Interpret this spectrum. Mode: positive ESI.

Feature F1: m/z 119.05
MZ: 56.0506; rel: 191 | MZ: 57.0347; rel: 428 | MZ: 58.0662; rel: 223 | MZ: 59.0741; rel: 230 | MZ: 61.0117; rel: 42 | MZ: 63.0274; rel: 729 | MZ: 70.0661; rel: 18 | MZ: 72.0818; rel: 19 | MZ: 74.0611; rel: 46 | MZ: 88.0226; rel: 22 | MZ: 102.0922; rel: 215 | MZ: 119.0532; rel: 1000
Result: Small ions: 58.0662 C3H8N+. Formula: undetermined. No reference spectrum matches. Eluted at 16.7 min.

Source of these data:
Organism: Avena barbata
MS platform: Q Exactive
Preparation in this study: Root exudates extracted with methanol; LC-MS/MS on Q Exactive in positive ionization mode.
Setting: hydroponic culture
Method: positive mode, MS/MS, Q Exactive
Material: root exudate
Time: 9 weeks
Extract: methanol
Title: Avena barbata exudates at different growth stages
